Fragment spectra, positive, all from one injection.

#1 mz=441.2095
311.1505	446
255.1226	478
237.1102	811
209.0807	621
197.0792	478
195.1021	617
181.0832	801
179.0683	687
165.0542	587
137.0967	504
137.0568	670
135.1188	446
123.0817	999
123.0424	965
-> C20H34NaO9+; most likely C20H34O9 as [M+Na]+. No structure assigned. A better scan would help confirm this. Confidence 0.71. It comes off at 5.9 min.
Fragment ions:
- 311.1505 C16H23O6+
- 255.1226 C11H20NaO5+
- 237.1102 C11H18NaO4+
- 197.0792 C8H14NaO4+
- 195.1021 C11H15O3+
- 179.0683 C8H12NaO3+
- 137.0967 C9H13O+
- 123.0817 C8H11O+

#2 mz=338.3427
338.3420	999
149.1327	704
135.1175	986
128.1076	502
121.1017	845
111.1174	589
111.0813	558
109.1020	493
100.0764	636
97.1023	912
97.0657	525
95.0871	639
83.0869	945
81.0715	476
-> C22H44NO+; most likely C22H43NO as [M+H]+. No structure assigned. Class: Fatty Acyls. Confidence 0.96. It comes off at 6.9 min.
Fragment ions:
- 338.3420 C22H44NO+ (precursor)
- 149.1327 C11H17+
- 135.1175 C10H15+
- 128.1076 C7H14NO+
- 121.1017 C9H13+
- 111.1174 C8H15+
- 111.0813 C7H11O+
- 109.1020 C8H13+
- 100.0764 C5H10NO+
- 97.1023 C7H13+
- 97.0657 C6H9O+
- 83.0869 C6H11+

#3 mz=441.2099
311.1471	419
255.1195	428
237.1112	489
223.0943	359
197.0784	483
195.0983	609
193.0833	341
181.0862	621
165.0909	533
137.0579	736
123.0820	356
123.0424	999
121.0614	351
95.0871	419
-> C20H34NaO9+; most likely C20H34O9 as [M+Na]+. No structure assigned. A better scan would help confirm this. Confidence 0.78. It comes off at 6.1 min.
Fragment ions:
- 311.1471 C14H24NaO6+
- 237.1112 C11H18NaO4+
- 223.0943 C10H16NaO4+
- 181.0862 C10H13O3+
- 165.0909 C10H13O2+
- 123.0820 C8H11O+

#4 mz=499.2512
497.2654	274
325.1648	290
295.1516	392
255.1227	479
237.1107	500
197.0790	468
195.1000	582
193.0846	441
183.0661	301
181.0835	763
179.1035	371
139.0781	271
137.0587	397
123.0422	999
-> No formula scored well. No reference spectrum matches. It comes off at 6.4 min.

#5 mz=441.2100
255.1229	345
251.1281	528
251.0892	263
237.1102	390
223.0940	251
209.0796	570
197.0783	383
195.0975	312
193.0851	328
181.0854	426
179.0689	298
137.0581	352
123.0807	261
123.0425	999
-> Tentative composition C20H34NaO9+. A better scan would help confirm this. Confidence 0.74. It comes off at 6.1 min.
Fragment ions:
- 251.1281 C14H19O4+
- 251.0892 C11H16NaO5+
- 237.1102 C11H18NaO4+
- 193.0851 C9H14NaO3+
- 181.0854 C8H14NaO3+
- 179.0689 C8H12NaO3+
- 123.0807 C8H11O+

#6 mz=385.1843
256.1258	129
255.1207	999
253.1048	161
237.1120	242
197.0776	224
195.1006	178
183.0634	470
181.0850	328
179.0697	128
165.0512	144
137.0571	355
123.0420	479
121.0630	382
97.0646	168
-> Tentative composition C17H30NaO8+. Confidence 0.60. It comes off at 6.8 min.
Fragment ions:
- 255.1207 C11H20NaO5+
- 253.1048 C11H18NaO5+
- 237.1120 C11H18NaO4+
- 195.1006 C9H16NaO3+
- 183.0634 C7H12NaO4+
- 181.0850 C8H14NaO3+
- 179.0697 C8H12NaO3+
- 121.0630 C6H10NaO+
- 97.0646 C6H9O+

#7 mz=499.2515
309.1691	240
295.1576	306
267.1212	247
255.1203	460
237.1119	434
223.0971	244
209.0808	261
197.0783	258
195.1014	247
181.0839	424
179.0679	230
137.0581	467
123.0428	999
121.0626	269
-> No formula scored well. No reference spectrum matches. It comes off at 6.5 min.

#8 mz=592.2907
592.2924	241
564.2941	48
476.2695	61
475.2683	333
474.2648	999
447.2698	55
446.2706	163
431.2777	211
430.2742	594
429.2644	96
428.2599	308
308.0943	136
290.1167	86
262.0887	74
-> Candidate ion formulas, none certain: C27H47NO11P+ (score 0.35, explains 94%); C32H43NNaO8+ (score 0.08, explains 94%). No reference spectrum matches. It comes off at 5.6 min.

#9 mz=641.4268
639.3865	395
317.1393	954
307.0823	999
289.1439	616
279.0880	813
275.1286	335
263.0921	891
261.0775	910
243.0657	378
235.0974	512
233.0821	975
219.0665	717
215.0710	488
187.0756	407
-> Tentative composition C35H61O10+. This ion alone may not settle the call. Confidence 0.61. It comes off at 6.8 min.
Fragment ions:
- 317.1393 C18H21O5+
- 307.0823 C15H15O7+
- 289.1439 C17H21O4+
- 279.0880 C14H15O6+
- 275.1286 C16H19O4+
- 263.0921 C14H15O5+
- 261.0775 C14H13O5+
- 243.0657 C14H11O4+
- 235.0974 C13H15O4+
- 233.0821 C13H13O4+
- 219.0665 C12H11O4+
- 215.0710 C13H11O3+
- 187.0756 C12H11O2+

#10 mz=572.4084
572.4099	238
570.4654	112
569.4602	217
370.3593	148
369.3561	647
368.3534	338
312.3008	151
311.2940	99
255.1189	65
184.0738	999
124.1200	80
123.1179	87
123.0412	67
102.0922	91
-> Tentative composition C31H59NO6P+. Confidence 0.79. It comes off at 5.6 min.
Fragment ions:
- 572.4099 C31H59NO6P+ (precursor)
- 368.3534 C23H46NO2+
- 184.0738 C5H15NO4P+
- 123.1179 C9H15+
- 102.0922 C5H12NO+

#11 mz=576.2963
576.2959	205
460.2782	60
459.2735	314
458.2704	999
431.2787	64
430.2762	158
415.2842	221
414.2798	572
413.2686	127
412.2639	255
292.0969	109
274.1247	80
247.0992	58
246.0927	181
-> Candidate ion formulas, none certain: C26H46N3O9S+ (score 0.21, explains 93%). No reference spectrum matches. It comes off at 6.0 min.

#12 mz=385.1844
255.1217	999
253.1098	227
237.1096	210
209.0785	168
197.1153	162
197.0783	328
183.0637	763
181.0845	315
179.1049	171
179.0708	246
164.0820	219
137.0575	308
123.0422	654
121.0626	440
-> Tentative composition C17H30NaO8+. Confidence 0.60. It comes off at 6.7 min.
Fragment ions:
- 255.1217 C11H20NaO5+
- 197.1153 C9H18NaO3+
- 183.0637 C7H12NaO4+
- 181.0845 C8H14NaO3+
- 179.1049 C9H16NaO2+
- 179.0708 C10H11O3+
- 121.0626 C6H10NaO+

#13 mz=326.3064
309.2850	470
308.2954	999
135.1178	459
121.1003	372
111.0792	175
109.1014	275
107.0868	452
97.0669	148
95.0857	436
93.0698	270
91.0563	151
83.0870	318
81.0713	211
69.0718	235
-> Tentatively the lipid NAE 18:1 (C20H39NO2, [M+H]+). Confidence 0.92. It comes off at 5.8 min.
Fragment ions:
- 308.2954 C20H38NO+ (loss of H2O)
- 135.1178 C10H15+
- 109.1014 C8H13+
- 107.0868 C8H11+
- 95.0857 C7H11+
- 93.0698 C7H9+
- 83.0870 C6H11+

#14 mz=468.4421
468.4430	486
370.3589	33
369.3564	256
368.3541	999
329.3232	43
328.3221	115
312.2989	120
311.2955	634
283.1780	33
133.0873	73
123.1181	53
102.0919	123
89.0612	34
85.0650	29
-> [M+H]+ of C29H57NO3; a weak lead is CCCCCCCCCCCCCCCCCC(=O)OCCN1C(C)(C)CC(O)CC1(C)C or something close to it. Class: Fatty Acyls. Confidence 0.61. It comes off at 5.5 min.
Fragment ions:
- 468.4430 C29H58NO3+ (precursor)
- 368.3541 C23H46NO2+
- 328.3221 C20H42NO2+
- 311.2955 C20H39O2+
- 123.1181 C9H15+
- 102.0919 C5H12NO+
Possible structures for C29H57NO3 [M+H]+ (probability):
- CCCCCCCCCCCCCCCCCC(=O)OCCN1C(C)(C)CC(O)CC1(C)C, p=0.61
- not listed, p=0.39

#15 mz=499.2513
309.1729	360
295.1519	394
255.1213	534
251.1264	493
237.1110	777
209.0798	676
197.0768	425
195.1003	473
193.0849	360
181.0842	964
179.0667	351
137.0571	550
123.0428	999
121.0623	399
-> No formula scored well. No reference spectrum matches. It comes off at 6.6 min.

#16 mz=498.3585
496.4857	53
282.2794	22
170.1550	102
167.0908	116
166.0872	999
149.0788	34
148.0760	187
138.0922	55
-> Low-mass fragments fit 170.1550 C10H20NO+, 138.0922 C8H12NO+. No formula scored well. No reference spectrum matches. It comes off at 5.3 min.

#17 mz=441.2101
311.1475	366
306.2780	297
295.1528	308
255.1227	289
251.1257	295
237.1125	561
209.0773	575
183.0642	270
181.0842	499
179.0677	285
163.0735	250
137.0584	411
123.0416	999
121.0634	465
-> C20H34NaO9+; most likely C20H34O9 as [M+Na]+. No structure assigned. A better scan would help confirm this. Confidence 0.78. It comes off at 6.3 min.
Fragment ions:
- 311.1475 C14H24NaO6+
- 295.1528 C14H24NaO5+
- 255.1227 C11H20NaO5+
- 251.1257 C12H20NaO4+
- 237.1125 C13H17O4+
- 183.0642 C7H12NaO4+
- 181.0842 C8H14NaO3+
- 163.0735 C8H12NaO2+
- 121.0634 C6H10NaO+

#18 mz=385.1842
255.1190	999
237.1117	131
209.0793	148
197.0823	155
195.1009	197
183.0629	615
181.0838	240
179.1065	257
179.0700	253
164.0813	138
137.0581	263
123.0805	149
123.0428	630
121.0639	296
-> Tentative composition C17H30NaO8+. Confidence 0.60. It comes off at 6.7 min.
Fragment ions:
- 237.1117 C11H18NaO4+
- 197.0823 C10H13O4+
- 195.1009 C9H16NaO3+
- 183.0629 C7H12NaO4+
- 181.0838 C8H14NaO3+
- 123.0805 C8H11O+
- 121.0639 C6H10NaO+

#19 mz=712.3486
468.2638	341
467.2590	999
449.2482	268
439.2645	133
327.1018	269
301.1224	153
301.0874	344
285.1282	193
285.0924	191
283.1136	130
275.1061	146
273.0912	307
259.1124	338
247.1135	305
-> Candidate ion formulas, none certain: C35H55NO12P+ (score 0.16, explains 100%). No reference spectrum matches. It comes off at 5.2 min.

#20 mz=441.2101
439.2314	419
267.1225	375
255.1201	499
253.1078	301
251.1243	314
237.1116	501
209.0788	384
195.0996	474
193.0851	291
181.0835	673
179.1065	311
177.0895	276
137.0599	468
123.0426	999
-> C20H34NaO9+; most likely C20H34O9 as [M+Na]+. No structure assigned. A better scan would help confirm this. Confidence 0.80. It comes off at 6.9 min.
Fragment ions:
- 267.1225 C12H20NaO5+
- 253.1078 C13H17O5+
- 237.1116 C11H18NaO4+
- 195.0996 C9H16NaO3+
- 193.0851 C9H14NaO3+
- 181.0835 C8H14NaO3+
- 177.0895 C9H14NaO2+

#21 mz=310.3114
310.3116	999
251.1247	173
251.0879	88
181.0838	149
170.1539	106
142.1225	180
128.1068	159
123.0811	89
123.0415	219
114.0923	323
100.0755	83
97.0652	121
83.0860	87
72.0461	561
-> Tentative composition C20H40NO+. It comes off at 6.5 min.

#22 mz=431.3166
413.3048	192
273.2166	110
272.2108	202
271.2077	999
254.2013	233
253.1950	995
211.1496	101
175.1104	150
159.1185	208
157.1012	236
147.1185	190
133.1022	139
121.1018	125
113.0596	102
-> C27H43O4+; most likely C27H42O4 as [M+H]+. No structure assigned. Class: Steroids and steroid derivatives. A better scan would help confirm this. Confidence 0.79. It comes off at 5.2 min.
Fragment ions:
- 271.2077 C19H27O+
- 211.1496 C16H19+
- 159.1185 C12H15+
- 157.1012 C12H13+
- 147.1185 C11H15+
- 133.1022 C10H13+
- 121.1018 C9H13+
- 113.0596 C6H9O2+
Possible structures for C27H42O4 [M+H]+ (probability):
- Isonarthogenin, CC1C2C(CC3C4CC=C5CC(O)CCC5(C)C4CCC32C)OC12CCC(CO)CO2, p=0.05
- CC1C2C(CC3C4CCC5CC(O)CCC5(C)C4C=CC32C)OC12CCC(C)(O)CO2, p=0.05
- CC(C=O)CCC1(O)OC2CC3C4CC=C5CC(O)CCC5(C)C4CCC3(C)C2C1C, p=0.03
- Nuatigenin, CC1C2C(CC3C4CC=C5CC(O)CCC5(C)C4CCC32C)OC12CCC(C)(CO)O2, p=0.03
- CC(CCC1OC2CC3C4CC=C5CC(O)CCC5(C)C4CCC3(C)C2C1C)C(=O)O, p=0.03
- not listed, p=0.81

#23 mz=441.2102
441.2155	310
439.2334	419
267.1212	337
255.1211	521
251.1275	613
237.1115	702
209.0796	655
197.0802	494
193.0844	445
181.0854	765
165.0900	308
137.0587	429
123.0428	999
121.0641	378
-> C20H34NaO9+; most likely C20H34O9 as [M+Na]+. No structure assigned. A better scan would help confirm this. Confidence 0.79. It comes off at 6.9 min.
Fragment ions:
- 441.2155 C20H34NaO9+ (precursor)
- 267.1212 C12H20NaO5+
- 255.1211 C11H20NaO5+
- 251.1275 C12H20NaO4+
- 237.1115 C11H18NaO4+
- 197.0802 C8H14NaO4+
- 193.0844 C9H14NaO3+
- 181.0854 C8H14NaO3+
- 165.0900 C8H14NaO2+

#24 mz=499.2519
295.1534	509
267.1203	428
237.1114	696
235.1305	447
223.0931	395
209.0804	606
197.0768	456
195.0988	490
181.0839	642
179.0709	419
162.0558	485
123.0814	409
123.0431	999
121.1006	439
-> Low-mass fragments fit 123.0814 C8H11O+. No formula scored well. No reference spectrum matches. It comes off at 6.5 min.

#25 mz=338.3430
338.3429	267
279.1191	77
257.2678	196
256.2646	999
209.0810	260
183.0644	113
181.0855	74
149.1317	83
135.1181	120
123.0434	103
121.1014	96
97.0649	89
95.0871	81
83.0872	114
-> C22H44NO+; most likely C22H43NO as [M+H]+. No structure assigned. A better scan would help confirm this. Confidence 0.93. It comes off at 6.7 min.
Fragment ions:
- 338.3429 C22H44NO+ (precursor)
- 256.2646 C16H34NO+ (loss of C6H10)
- 135.1181 C10H15+
- 121.1014 C9H13+
- 97.0649 C6H9O+

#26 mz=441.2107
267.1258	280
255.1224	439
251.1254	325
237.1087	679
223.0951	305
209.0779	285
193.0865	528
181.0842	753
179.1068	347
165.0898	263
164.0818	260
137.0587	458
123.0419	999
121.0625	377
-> C20H34NaO9+; most likely C20H34O9 as [M+Na]+. No structure assigned. A better scan would help confirm this. Confidence 0.74. It comes off at 6.0 min.
Fragment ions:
- 255.1224 C11H20NaO5+
- 223.0951 C10H16NaO4+
- 193.0865 C11H13O3+
- 181.0842 C8H14NaO3+
- 179.1068 C11H15O2+
- 165.0898 C8H14NaO2+
- 121.0625 C6H10NaO+

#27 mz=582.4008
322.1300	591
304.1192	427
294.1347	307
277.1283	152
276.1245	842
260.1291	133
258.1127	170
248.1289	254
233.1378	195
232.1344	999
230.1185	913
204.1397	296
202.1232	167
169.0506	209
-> No formula scored well. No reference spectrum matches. It comes off at 6.3 min.

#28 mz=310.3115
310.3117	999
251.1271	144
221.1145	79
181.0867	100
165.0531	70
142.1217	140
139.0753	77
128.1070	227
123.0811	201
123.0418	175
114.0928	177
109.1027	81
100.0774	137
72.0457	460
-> Tentative composition C20H40NO+. It comes off at 6.6 min.

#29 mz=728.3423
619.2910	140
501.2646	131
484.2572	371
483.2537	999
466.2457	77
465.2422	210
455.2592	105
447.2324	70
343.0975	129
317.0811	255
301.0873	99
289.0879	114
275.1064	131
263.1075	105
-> Candidate ion formulas, none certain: C35H55NO13P+ (score 0.12, explains 100%). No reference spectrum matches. It comes off at 5.1 min.

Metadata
Species: Plenodomus chelidonii
Mass spectrometer: impact HD
Preparation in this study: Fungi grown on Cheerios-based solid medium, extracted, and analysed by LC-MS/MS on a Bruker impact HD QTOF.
Medium: Cheerios-based medium
Material: fungal culture extract
Title: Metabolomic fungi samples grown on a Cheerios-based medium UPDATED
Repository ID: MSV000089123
